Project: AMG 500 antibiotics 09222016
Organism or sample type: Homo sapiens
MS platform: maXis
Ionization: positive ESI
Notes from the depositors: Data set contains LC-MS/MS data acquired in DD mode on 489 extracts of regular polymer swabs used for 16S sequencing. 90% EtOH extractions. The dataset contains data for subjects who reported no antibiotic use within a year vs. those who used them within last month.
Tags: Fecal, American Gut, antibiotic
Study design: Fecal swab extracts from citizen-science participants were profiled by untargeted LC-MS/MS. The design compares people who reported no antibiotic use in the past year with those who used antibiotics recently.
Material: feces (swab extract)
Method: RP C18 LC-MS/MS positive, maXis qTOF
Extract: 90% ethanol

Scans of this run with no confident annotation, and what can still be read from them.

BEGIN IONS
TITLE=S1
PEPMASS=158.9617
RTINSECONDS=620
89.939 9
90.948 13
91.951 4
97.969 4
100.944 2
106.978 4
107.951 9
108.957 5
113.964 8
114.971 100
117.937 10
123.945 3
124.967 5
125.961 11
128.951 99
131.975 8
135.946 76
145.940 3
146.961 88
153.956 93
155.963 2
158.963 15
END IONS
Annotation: Likely inorganic or metal-containing ion. (p = 0.80)

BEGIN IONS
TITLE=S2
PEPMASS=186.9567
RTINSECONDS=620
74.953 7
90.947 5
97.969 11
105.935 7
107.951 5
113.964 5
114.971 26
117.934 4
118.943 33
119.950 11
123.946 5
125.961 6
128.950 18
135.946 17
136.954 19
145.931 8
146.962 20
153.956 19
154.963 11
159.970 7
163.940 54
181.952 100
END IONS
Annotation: Likely inorganic or metal-containing ion. (p = 0.80)

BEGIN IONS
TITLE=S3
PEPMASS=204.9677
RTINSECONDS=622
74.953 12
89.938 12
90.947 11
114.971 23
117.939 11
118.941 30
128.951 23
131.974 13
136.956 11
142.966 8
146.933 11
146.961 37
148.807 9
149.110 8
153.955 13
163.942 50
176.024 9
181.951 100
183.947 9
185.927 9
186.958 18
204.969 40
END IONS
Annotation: Likely inorganic or metal-containing ion. (p = 0.80)

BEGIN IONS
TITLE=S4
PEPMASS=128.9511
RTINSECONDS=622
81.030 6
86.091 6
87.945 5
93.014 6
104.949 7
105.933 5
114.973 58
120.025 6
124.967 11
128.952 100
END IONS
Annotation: Best ion formula, uncertain: C2H3Cl2O2+. This scan alone may not settle the call.

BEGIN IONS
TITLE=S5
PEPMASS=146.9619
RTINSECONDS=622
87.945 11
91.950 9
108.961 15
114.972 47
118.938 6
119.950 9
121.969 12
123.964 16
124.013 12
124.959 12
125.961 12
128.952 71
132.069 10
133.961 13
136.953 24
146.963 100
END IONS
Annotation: Likely inorganic or metal-containing ion. (p = 0.80)

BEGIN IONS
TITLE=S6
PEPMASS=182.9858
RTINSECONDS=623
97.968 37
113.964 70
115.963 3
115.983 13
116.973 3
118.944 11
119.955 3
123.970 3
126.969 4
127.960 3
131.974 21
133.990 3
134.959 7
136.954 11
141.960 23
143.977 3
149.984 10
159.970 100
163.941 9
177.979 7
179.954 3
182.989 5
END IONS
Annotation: Likely inorganic or metal-containing ion. (p = 0.80)

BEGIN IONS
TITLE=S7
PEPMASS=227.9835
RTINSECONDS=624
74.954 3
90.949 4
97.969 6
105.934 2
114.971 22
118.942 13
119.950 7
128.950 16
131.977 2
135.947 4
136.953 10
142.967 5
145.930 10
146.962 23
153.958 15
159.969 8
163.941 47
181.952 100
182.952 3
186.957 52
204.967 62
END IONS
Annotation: Likely inorganic or metal-containing ion. (p = 0.80)

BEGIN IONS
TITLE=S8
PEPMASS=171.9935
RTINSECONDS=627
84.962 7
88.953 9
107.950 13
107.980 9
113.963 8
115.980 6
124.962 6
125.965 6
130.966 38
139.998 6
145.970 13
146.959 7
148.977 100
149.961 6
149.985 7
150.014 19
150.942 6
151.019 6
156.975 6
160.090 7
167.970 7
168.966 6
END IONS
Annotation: Likely inorganic or metal-containing ion. This scan alone may not settle the call. (p = 0.78)

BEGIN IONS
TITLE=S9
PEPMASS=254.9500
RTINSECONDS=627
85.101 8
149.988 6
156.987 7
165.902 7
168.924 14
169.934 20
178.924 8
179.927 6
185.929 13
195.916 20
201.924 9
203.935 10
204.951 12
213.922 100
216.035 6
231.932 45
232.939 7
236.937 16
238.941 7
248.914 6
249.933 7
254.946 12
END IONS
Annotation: Likely inorganic or metal-containing ion. (p = 0.80)

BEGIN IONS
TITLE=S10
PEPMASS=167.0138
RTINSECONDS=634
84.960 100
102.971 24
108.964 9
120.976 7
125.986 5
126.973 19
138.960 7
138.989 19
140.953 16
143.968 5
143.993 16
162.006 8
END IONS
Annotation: Likely inorganic or metal-containing ion. This scan alone may not settle the call. (p = 0.76)

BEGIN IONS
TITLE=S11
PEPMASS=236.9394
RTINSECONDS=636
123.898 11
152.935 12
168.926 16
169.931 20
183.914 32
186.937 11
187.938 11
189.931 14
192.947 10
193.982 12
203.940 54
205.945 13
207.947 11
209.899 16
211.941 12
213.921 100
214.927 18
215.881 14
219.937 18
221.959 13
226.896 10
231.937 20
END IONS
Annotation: Likely inorganic or metal-containing ion. This scan alone may not settle the call. (p = 0.78)

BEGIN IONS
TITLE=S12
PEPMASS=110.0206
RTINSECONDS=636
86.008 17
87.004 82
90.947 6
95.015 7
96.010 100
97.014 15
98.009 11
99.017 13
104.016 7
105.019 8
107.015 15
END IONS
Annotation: Reads as magnesium adduct ion (MgC2H4N3O+). This scan alone may not settle the call. (p = 0.90)

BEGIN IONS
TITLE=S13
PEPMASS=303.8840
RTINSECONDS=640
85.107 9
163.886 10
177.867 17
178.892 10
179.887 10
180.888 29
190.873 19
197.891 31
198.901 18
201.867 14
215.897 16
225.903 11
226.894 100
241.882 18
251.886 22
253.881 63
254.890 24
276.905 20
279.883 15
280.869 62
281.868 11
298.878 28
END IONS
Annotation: Best ion formula, uncertain: C4H5Cl2KNO6S+. This scan alone may not settle the call. Some main peaks are unassigned, so the spectrum may be mixed.

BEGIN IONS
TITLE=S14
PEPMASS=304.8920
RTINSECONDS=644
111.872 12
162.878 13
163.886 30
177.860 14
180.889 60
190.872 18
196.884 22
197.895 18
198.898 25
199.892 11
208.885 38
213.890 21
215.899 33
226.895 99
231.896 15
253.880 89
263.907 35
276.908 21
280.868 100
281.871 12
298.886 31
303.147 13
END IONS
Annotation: Likely inorganic or metal-containing ion. (p = 0.80)

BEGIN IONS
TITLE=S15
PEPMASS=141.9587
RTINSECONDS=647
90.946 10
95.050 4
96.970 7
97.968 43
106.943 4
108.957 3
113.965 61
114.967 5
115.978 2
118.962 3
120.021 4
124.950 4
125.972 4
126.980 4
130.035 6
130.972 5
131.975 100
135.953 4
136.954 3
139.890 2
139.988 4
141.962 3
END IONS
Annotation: Likely inorganic or metal-containing ion. (p = 0.80)
